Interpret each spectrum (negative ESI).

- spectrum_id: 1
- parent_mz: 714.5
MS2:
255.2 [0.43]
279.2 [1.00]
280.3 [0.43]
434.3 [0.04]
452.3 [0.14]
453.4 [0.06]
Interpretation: Tentative composition C39H73NO8P-.

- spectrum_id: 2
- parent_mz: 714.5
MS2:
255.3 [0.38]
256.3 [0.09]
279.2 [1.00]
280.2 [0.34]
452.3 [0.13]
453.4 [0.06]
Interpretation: Tentative composition C39H73NO8P-.

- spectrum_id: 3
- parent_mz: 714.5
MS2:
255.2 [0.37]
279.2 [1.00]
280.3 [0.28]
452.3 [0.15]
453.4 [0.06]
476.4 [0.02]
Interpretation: Tentative composition C39H73NO8P-.

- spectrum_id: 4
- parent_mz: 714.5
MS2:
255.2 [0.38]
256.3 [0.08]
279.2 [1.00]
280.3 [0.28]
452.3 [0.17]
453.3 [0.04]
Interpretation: Peaks explained: 452.3 C22H47NO6P-, 255.2 C19H27-. Tentatively the lipid PE 34:2 (C39H74NO8P, [M-H]-).

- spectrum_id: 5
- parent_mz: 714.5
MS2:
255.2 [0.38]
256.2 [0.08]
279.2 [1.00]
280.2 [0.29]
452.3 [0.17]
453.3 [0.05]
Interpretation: Composition C39H73NO8P-; not identified further.

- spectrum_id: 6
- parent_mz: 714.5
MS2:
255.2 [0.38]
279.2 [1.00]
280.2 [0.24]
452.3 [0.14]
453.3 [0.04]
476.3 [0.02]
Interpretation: Tentatively the lipid PE 34:2 (C39H74NO8P, [M-H]-). A better scan would help confirm this.

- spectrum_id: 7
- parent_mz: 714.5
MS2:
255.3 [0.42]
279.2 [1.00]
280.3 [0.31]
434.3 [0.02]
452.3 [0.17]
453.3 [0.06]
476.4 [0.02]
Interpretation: Tentatively the lipid PE 34:2 (C39H74NO8P, [M-H]-). A better scan would help confirm this.

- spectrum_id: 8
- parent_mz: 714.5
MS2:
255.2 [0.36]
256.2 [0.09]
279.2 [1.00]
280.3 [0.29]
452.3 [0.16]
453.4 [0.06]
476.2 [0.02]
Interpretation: Fragments: 453.4 C29H57O3-, 452.3 C22H47NO6P-, 255.2 C16H31O2-. Ion C39H73NO8P-, likely [M-H]- of C39H74NO8P; structure open. Class: Glycerophospholipids.

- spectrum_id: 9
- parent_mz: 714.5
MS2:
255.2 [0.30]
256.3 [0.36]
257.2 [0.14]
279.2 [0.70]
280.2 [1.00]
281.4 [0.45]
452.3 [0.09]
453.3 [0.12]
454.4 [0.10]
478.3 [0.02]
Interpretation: Tentative composition C39H73NO8P-.

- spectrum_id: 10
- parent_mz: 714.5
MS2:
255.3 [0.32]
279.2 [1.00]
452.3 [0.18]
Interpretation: Tentative composition C39H73NO8P-. A better scan would help confirm this.

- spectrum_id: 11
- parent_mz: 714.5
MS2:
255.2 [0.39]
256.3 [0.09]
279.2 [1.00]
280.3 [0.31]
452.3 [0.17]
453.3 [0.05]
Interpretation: Tentative composition C39H73NO8P-.

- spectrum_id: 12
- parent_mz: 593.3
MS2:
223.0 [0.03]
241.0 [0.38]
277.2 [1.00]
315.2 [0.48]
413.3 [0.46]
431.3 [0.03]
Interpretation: Tentative composition C27H46O12P-.

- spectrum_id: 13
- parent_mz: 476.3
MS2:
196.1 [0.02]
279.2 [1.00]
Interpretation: Tentative composition C23H43NO7P-.

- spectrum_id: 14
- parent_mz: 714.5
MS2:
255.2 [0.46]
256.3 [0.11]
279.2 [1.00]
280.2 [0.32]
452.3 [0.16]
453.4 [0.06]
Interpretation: Tentatively the lipid PE 34:2 (C39H74NO8P, [M-H]-).

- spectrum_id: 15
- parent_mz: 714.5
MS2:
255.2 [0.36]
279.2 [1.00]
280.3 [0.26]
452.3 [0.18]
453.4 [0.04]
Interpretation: Tentatively the lipid PE 34:2 (C39H74NO8P, [M-H]-).

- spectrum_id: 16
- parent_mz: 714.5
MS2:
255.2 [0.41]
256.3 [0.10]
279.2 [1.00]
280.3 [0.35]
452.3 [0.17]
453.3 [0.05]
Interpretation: Likely the lipid PE 34:2 (C39H74NO8P, [M-H]-).

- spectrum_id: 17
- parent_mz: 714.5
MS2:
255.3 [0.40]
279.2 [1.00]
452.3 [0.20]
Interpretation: Tentative composition C39H73NO8P-.

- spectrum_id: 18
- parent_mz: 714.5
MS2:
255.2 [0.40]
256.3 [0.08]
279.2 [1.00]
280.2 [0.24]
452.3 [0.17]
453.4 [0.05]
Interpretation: Composition C39H73NO8P-; not identified further.

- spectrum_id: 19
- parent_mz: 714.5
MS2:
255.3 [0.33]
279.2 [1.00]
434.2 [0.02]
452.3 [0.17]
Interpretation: Peaks explained: 452.3 C21H43NO7P-, 279.2 C18H31O2-. Likely the lipid PE 34:2 (C39H74NO8P, [M-H]-).

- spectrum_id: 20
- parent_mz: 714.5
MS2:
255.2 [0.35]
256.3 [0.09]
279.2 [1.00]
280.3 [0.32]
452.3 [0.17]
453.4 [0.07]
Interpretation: Composition C39H73NO8P-; not identified further.

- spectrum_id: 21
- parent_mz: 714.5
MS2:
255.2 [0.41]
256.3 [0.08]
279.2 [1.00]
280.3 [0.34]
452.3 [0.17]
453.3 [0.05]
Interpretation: Tentative composition C39H73NO8P-.

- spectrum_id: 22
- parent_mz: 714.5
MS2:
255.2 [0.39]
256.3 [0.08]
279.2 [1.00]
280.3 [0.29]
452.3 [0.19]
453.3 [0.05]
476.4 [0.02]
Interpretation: Tentatively the lipid PE 34:2 (C39H74NO8P, [M-H]-). A better scan would help confirm this.

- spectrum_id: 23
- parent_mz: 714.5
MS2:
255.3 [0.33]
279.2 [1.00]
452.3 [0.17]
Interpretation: Tentative composition C39H73NO8P-.

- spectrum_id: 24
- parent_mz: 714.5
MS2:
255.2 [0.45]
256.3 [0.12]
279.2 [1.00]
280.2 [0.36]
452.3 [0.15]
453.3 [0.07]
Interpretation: Ion C39H73NO8P-, likely [M-H]- of C39H74NO8P; structure open. Class: Glycerophospholipids.

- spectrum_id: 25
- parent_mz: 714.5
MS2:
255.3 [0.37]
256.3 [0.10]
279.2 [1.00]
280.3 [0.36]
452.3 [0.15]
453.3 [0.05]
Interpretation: Tentative composition C39H73NO8P-.

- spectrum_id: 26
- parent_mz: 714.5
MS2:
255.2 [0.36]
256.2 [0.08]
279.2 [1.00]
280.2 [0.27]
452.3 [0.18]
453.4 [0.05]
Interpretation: Tentative composition C39H73NO8P-. Class: Glycerophospholipids.

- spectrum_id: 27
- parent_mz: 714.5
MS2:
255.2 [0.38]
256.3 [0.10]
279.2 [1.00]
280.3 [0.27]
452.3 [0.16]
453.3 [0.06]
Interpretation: Tentative composition C39H73NO8P-.

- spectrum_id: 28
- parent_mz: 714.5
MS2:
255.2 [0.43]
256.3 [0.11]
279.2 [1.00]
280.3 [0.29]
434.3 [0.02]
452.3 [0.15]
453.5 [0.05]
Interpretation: Tentative composition C39H73NO8P-. A better scan would help confirm this.

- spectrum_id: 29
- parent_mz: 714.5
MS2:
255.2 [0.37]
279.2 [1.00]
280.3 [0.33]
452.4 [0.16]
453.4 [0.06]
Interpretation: Likely the lipid PE 34:2 (C39H74NO8P, [M-H]-).

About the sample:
Acquired on: LTQ-FT
